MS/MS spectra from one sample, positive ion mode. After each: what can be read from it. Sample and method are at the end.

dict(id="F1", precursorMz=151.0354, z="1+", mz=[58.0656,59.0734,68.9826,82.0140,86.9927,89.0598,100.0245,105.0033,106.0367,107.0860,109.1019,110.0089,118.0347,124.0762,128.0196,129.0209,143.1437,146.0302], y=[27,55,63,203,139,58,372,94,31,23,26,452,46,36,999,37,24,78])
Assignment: Reads as magnesium adduct ion (MgC5H7N2O2+). (p = 0.79). Eluted at 282 s.

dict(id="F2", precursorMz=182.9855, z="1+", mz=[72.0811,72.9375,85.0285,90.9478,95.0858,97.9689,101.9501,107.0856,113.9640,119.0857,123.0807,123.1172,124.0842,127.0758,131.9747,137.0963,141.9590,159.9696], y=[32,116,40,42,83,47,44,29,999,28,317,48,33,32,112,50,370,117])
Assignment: Reads as inorganic or metal-containing ion. (p = 0.80). Eluted at 276 s.

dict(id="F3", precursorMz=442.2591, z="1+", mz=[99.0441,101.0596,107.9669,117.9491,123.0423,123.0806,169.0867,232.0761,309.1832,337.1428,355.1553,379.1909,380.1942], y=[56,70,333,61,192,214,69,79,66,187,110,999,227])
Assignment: Fragments with one fitting formula: 169.0867 C9H13O3+, 99.0441 C5H7O2+. Eluted at 298 s.

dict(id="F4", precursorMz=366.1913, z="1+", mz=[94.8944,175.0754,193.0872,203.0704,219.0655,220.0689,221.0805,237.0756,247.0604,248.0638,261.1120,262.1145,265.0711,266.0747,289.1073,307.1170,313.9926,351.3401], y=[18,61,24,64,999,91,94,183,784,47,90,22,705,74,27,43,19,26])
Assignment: Fragments: 265.0711 C13H13O6+, 237.0756 C12H13O5+, 221.0805 C12H13O4+, 219.0655 C12H11O4+. Ion C19H28NO6+, likely [M+NH4]+ of C19H24O6; structure open. (p = 0.85). Eluted at 286 s.

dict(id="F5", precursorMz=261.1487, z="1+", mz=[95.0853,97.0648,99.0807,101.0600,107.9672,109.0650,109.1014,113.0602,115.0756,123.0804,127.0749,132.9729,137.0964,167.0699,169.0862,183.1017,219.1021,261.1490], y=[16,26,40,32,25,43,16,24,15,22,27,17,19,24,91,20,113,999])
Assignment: Ion C16H21O3+, likely [M+H]+ of C16H20O3; structure open. (p = 0.88). Eluted at 302 s.

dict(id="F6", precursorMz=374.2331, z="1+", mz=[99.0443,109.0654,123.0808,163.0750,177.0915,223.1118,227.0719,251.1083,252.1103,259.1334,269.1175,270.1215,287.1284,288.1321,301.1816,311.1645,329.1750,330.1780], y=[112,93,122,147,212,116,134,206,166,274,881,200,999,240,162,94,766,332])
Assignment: Best ion formula, uncertain: C22H32NO4+. Another ion of the same compound would help confirm this. (p = 0.71). Eluted at 298 s.

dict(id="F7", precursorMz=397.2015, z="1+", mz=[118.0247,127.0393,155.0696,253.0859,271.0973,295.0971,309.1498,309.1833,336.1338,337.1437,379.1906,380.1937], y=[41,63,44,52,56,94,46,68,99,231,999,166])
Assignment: Assigned ions: 379.1906 C24H27O4+, 337.1437 C21H21O4+, 295.0971 C18H15O4+. Ion C24H29O5+, likely [M+H]+ of C24H28O5; structure open. (p = 0.75). Eluted at 297 s.

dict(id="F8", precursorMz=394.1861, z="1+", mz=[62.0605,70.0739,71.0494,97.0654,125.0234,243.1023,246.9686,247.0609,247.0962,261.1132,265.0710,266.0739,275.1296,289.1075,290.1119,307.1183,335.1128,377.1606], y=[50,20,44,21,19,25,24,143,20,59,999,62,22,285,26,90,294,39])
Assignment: Assigned ions: 335.1128 C17H19O7+, 289.1075 C16H17O5+, 265.0710 C13H13O6+. Best ion formula, uncertain: C20H28NO7+. (p = 0.69). Eluted at 285 s.

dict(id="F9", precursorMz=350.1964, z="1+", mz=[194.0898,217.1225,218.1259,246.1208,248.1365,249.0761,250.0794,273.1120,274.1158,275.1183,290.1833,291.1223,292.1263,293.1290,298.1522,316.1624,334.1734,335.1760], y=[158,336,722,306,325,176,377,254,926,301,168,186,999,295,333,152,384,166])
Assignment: Assigned ions: 291.1223 C16H19O5+, 273.1120 C16H17O4+, 249.0761 C13H13O5+, 217.1225 C14H17O2+. Best ion formula, uncertain: C19H28NO5+. Some main peaks are unassigned, so the spectrum may be mixed. Eluted at 285 s.

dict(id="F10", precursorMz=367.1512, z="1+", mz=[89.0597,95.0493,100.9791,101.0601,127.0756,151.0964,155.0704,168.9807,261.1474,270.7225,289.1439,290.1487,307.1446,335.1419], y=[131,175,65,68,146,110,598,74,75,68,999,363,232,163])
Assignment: Fragments with one fitting formula: 155.0704 C8H11O3+, 127.0756 C7H11O2+, 95.0493 C6H7O+. Eluted at 300 s.

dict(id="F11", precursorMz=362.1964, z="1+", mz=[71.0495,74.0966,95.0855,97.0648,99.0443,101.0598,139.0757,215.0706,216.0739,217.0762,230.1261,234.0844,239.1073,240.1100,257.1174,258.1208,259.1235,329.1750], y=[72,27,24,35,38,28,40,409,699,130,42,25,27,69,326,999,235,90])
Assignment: Composition C20H28NO5+; not identified further. A better scan would help confirm this. Some main peaks are unassigned, so the spectrum may be mixed. Eluted at 289 s.

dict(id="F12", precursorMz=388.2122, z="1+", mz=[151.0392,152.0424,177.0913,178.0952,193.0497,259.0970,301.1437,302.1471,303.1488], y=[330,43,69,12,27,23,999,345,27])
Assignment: Fragments: 301.1437 C18H21O4+, 177.0913 C11H13O2+, 151.0392 C8H7O3+. Best ion formula, uncertain: C22H30NO5+. (p = 0.80). Eluted at 283 s.

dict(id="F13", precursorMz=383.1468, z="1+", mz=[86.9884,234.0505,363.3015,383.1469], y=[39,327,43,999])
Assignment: Best ion formula, uncertain: C20H24NaO6+. A better scan would help confirm this. (p = 0.71). Eluted at 297 s.

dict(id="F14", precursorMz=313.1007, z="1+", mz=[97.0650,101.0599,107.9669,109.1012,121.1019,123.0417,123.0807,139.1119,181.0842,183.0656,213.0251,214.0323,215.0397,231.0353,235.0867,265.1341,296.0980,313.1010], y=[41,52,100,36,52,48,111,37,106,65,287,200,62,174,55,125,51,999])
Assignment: Formula candidates: C17H17N2O2S+ 0.80. If right, neutral C17H16N2O2S, [M+H]+. Assuming C17H17N2O2S+: fragments: 265.1341 C17H17N2O+, 214.0323 C12H8NOS+. Eluted at 299 s.

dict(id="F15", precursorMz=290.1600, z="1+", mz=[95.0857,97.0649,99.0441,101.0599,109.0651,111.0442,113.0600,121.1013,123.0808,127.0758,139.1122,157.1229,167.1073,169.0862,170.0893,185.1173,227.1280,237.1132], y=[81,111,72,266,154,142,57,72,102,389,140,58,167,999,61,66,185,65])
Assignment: Ion C13H24NO6+, likely [M+NH4]+ of C13H20O6; structure open. (p = 0.90). Eluted at 297 s.
Candidates for C13H20O6 [M+NH4]+, with the chance of each: 6,8-dioxotridecanedioic acid, O=C(O)CCCCC(=O)CC(=O)CCCCC(=O)O, p=0.05 | CCC1CC(=O)OC(C)CC(=O)OC(C)CC(=O)O1, p=0.03 | CC(C)(CC(=O)CC(=O)CC(C)(C)C(=O)O)C(=O)O (in silico), p=0.03 | other, p=0.89

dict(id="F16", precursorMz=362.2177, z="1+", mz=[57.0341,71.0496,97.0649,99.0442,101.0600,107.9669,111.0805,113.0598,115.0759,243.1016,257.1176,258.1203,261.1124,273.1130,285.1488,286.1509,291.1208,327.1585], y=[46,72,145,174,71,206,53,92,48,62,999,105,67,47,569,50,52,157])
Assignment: Best ion formula, uncertain: C17H32NO7+. A better scan would help confirm this. Some main peaks are unassigned, so the spectrum may be mixed. Eluted at 284 s.

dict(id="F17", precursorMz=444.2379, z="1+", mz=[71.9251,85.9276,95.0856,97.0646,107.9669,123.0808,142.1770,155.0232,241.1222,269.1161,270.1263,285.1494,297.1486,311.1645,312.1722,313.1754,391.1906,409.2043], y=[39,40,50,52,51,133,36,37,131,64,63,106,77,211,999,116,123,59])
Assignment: Main product ions: 391.1906 C25H27O4+, 311.1645 C20H23O3+, 297.1486 C19H21O3+, 285.1494 C18H21O3+, 241.1222 C16H17O2+, 97.0646 C6H9O+. Ion C25H34NO6+, likely [M+NH4]+ of C25H30O6; structure open. (p = 0.79). Eluted at 291 s.

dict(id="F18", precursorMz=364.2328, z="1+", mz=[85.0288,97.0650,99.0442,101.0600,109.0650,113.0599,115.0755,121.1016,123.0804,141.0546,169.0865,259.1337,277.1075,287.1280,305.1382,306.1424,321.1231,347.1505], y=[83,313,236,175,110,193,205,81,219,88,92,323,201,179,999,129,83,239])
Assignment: Best ion formula, uncertain: C17H34NO7+. The call may need more than this one scan. Some main peaks are unassigned, so the spectrum may be mixed. Eluted at 297 s.

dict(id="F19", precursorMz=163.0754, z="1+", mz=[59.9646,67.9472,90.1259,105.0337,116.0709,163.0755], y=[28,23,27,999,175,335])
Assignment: Ion C10H11O2+, likely [M+H]+ of C10H10O2; structure open. (p = 0.87). Eluted at 278 s.
Candidates for C10H10O2 [M+H]+, with the chance of each: 1-hexa-1,3,5-triynoxybutan-2-ol, C#CC#CC#COCC(O)CC, p=0.18 | Allyl benzoate, C=CCOC(=O)c1ccccc1, p=0.12 | Benzoylacetone, CC(=O)CC(=O)c1ccccc1, p=0.09 | other, p=0.61

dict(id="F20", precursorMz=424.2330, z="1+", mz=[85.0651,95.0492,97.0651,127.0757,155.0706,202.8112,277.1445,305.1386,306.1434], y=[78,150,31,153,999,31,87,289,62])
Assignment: Ion C22H34NO7+, likely [M+NH4]+ of C22H30O7; structure open. A better scan would help confirm this. (p = 0.76). Eluted at 301 s.

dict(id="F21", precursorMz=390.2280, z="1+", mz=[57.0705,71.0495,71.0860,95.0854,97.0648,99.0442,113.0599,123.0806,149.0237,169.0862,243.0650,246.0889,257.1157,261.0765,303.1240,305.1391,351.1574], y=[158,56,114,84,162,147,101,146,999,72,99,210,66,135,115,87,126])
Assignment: Fragments: 149.0237 C8H5O3+, 99.0442 C5H7O2+, 97.0648 C6H9O+, 57.0705 C4H9+. Ion C22H32NO5+, likely [M+NH4]+ of C22H28O5; structure open. (p = 0.82). Eluted at 300 s.

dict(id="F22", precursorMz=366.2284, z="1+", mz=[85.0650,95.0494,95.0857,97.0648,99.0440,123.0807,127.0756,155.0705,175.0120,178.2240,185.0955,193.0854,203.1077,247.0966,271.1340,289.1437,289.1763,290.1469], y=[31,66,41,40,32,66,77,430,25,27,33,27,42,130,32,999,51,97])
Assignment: Main product ions: 289.1437 C17H21O4+, 203.1077 C13H15O2+, 155.0705 C8H11O3+, 127.0756 C7H11O2+, 95.0857 C7H11+, 95.0494 C6H7O+. Ion C20H32NO5+, likely [M+NH4]+ of C20H28O5; structure open. (p = 0.71). Eluted at 303 s.

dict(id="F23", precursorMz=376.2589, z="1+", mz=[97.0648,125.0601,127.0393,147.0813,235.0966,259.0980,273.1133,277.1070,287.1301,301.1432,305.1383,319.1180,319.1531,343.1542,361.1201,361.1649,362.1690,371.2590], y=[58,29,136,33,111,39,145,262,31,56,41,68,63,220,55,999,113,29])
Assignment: Composition C21H34N3O3+; not identified further. A better scan would help confirm this. Some main peaks are unassigned, so the spectrum may be mixed. Eluted at 296 s.

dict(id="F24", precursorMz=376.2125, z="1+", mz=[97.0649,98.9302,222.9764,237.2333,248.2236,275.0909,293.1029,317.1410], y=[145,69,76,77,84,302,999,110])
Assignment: Best ion formula, uncertain: C21H30NO5+. Another ion of the same compound would help confirm this. Some main peaks are unassigned, so the spectrum may be mixed. Eluted at 288 s.

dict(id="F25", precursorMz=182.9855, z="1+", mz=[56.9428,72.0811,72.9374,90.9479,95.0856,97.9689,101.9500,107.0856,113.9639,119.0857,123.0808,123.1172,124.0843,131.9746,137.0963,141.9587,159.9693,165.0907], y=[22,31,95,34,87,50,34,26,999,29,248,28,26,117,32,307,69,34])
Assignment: Reads as inorganic or metal-containing ion. (p = 0.80). Eluted at 300 s.

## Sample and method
Organism: Homo sapiens
Acquired on: Q Exactive
Study design: Human teeth were cut into three sections, two of which were bleached with hydrogen peroxide or peroxymonosulfate until a similar whiteness change, while the third stayed as non-bleached control. Metabolite profiles of the extracts were compared by LC-MS/MS to see how the two bleaching agents change tooth molecular composition.
Method: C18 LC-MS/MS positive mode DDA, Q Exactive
Material: tooth crown (enamel and dentin)
Treatment: peroxymonosulfate bleaching
Dataset: phase 3 300 human teeth samples
Repository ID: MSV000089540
